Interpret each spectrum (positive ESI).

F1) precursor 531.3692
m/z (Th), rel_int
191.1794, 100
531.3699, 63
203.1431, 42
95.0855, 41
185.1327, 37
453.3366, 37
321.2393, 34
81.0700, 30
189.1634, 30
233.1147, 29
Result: By mass alone: 95.0855 C7H11+, 81.0700 C6H9+. tR 5.3 min.

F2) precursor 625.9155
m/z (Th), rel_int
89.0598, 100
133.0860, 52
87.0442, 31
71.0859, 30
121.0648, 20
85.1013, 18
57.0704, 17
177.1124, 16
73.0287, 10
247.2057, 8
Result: By mass alone: 89.0598 C4H9O2+, 87.0442 C4H7O2+, 85.1013 C6H13+, 73.0287 C3H5O2+, 71.0859 C5H11+, 57.0704 C4H9+. Commonly read as 89.0598 (polyethylene glycol unit), though other structures fit. tR 4.3 min.

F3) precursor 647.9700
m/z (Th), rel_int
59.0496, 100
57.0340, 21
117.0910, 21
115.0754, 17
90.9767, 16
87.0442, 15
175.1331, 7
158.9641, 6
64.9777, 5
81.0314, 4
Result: By mass alone: 87.0442 C4H7O2+, 59.0496 C3H7O+, 57.0340 C3H5O+. tR 7.5 min.

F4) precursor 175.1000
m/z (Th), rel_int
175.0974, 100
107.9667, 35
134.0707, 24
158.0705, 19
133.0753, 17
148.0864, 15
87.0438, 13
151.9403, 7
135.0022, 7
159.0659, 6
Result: Best ion formula, uncertain: C9H11N4+. tR 6.5 min.
Peak assignments: m/z 175.0974 precursor | m/z 159.0659 C8H7N4+ (CH4 lost) | m/z 158.0705 C9H8N3+ (NH3 lost) | m/z 148.0864 C8H10N3+ (HCN lost) | m/z 134.0707 C7H8N3+ (C2H3N lost) | m/z 133.0753 C8H9N2+ (CH2N2 lost)

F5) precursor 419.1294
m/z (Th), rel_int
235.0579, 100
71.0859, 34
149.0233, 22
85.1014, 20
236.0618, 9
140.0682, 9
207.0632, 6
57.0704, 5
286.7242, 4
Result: By mass alone: 85.1014 C6H13+, 71.0859 C5H11+. tR 1.0 min.

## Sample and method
Organism or sample type: Homo sapiens
MS platform: Q Exactive
Extract: ethanol-water (9:1)
Time: day 3
Method: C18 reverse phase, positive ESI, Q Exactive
Material: arm skin swab
